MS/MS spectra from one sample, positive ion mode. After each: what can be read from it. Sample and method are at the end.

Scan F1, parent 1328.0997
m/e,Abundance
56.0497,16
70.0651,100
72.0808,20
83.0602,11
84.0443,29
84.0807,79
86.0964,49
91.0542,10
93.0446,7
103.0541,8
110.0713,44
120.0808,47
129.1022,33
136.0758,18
Small ions: 136.0758 C8H10NO+, 129.1022 C6H13N2O+, 120.0808 C8H10N+, 110.0713 C5H8N3+, 103.0541 C8H7+, 93.0446 C5H5N2+, 91.0542 C7H7+, 86.0964 C5H12N+, 84.0807 C5H10N+, 84.0443 C4H6NO+, 83.0602 C4H7N2+, 72.0808 C4H10N+, 70.0651 C4H8N+, 56.0497 C3H6N+. Commonly read as 136.0758 (tyrosine immonium), 120.0808 (phenylalanine immonium), 110.0713 (histidine immonium), though other structures fit. Retention 5.0 min.

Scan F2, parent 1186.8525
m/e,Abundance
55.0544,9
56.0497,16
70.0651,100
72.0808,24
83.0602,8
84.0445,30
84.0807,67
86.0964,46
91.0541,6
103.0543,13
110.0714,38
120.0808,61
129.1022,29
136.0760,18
Small ions: 136.0760 C8H10NO+, 129.1022 C6H13N2O+, 120.0808 C8H10N+, 110.0714 C5H8N3+, 103.0543 C8H7+, 91.0541 C7H7+, 86.0964 C5H12N+, 84.0807 C5H10N+, 84.0445 C4H6NO+, 83.0602 C4H7N2+, 72.0808 C4H10N+, 70.0651 C4H8N+, 56.0497 C3H6N+, 55.0544 C4H7+. Commonly read as 136.0760 (tyrosine immonium), 120.0808 (phenylalanine immonium), 110.0714 (histidine immonium), though other structures fit. Retention 5.0 min.

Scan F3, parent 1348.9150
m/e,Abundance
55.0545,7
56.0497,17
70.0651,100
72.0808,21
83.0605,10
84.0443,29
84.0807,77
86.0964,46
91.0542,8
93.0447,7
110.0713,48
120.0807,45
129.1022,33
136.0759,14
Small ions: 136.0759 C8H10NO+, 129.1022 C6H13N2O+, 120.0807 C8H10N+, 110.0713 C5H8N3+, 93.0447 C5H5N2+, 91.0542 C7H7+, 86.0964 C5H12N+, 84.0807 C5H10N+, 84.0443 C4H6NO+, 83.0605 C4H7N2+, 72.0808 C4H10N+, 70.0651 C4H8N+, 56.0497 C3H6N+, 55.0545 C4H7+. Commonly read as 120.0807 (phenylalanine immonium), 110.0713 (histidine immonium), 86.0964 (leucine or isoleucine immonium), though other structures fit. Retention 5.1 min.

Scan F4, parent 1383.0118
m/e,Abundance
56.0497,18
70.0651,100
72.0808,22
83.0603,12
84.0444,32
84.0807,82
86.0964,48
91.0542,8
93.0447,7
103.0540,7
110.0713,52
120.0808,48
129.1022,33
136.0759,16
Small ions: 136.0759 C8H10NO+, 129.1022 C6H13N2O+, 120.0808 C8H10N+, 110.0713 C5H8N3+, 103.0540 C8H7+, 93.0447 C5H5N2+, 91.0542 C7H7+, 86.0964 C5H12N+, 84.0807 C5H10N+, 84.0444 C4H6NO+, 83.0603 C4H7N2+, 72.0808 C4H10N+, 70.0651 C4H8N+, 56.0497 C3H6N+. Commonly read as 136.0759 (tyrosine immonium), 120.0808 (phenylalanine immonium), 110.0713 (histidine immonium), though other structures fit. Retention 5.1 min.

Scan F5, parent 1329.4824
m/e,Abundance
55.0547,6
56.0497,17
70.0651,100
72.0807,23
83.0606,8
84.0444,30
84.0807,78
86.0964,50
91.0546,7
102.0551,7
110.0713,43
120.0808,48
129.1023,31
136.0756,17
Small ions: 136.0756 C8H10NO+, 129.1023 C6H13N2O+, 120.0808 C8H10N+, 110.0713 C5H8N3+, 102.0551 C4H8NO2+, 91.0546 C7H7+, 86.0964 C5H12N+, 84.0807 C5H10N+, 84.0444 C4H6NO+, 83.0606 C4H7N2+, 72.0807 C4H10N+, 70.0651 C4H8N+, 56.0497 C3H6N+, 55.0547 C4H7+. Commonly read as 136.0756 (tyrosine immonium), 120.0808 (phenylalanine immonium), 110.0713 (histidine immonium), though other structures fit. Retention 5.1 min.

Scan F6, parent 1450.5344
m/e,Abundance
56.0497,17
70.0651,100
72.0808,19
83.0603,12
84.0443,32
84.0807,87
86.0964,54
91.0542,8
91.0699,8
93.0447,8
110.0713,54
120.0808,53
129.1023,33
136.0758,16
Small ions: 136.0758 C8H10NO+, 129.1023 C6H13N2O+, 120.0808 C8H10N+, 110.0713 C5H8N3+, 93.0447 C5H5N2+, 91.0542 C7H7+, 86.0964 C5H12N+, 84.0807 C5H10N+, 84.0443 C4H6NO+, 83.0603 C4H7N2+, 72.0808 C4H10N+, 70.0651 C4H8N+, 56.0497 C3H6N+. Commonly read as 136.0758 (tyrosine immonium), 120.0808 (phenylalanine immonium), 110.0713 (histidine immonium), though other structures fit. Retention 5.1 min.

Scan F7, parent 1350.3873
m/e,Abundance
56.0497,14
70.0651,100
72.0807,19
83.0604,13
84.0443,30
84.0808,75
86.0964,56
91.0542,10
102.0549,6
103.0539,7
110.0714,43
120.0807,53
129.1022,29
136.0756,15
Small ions: 136.0756 C8H10NO+, 129.1022 C6H13N2O+, 120.0807 C8H10N+, 110.0714 C5H8N3+, 103.0539 C8H7+, 102.0549 C4H8NO2+, 91.0542 C7H7+, 86.0964 C5H12N+, 84.0808 C5H10N+, 84.0443 C4H6NO+, 83.0604 C4H7N2+, 72.0807 C4H10N+, 70.0651 C4H8N+, 56.0497 C3H6N+. Commonly read as 120.0807 (phenylalanine immonium), 110.0714 (histidine immonium), 86.0964 (leucine or isoleucine immonium), though other structures fit. Retention 5.1 min.

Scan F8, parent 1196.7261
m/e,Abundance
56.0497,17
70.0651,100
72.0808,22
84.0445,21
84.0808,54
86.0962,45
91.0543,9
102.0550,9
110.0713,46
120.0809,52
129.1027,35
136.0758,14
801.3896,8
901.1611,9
Small ions: 136.0758 C8H10NO+, 129.1027 C6H13N2O+, 120.0809 C8H10N+, 110.0713 C5H8N3+, 102.0550 C4H8NO2+, 91.0543 C7H7+, 86.0962 C5H12N+, 84.0808 C5H10N+, 84.0445 C4H6NO+, 72.0808 C4H10N+, 70.0651 C4H8N+, 56.0497 C3H6N+. Commonly read as 120.0809 (phenylalanine immonium), 110.0713 (histidine immonium), 86.0962 (leucine or isoleucine immonium), though other structures fit. Retention 5.1 min.

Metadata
Species: Mus musculus
Mass spectrometer: Q Exactive
Study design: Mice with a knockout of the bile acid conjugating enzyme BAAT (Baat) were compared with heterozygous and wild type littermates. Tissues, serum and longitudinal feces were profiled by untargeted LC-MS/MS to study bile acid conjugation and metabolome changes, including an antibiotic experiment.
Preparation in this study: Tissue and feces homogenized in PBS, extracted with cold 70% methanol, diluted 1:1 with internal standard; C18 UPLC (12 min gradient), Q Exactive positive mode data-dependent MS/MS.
Extract: 70% methanol
Material: blood serum
Data set: BAAT knockout mouse metabolome
Keywords: Mouse, bile acid, BAAT
MassIVE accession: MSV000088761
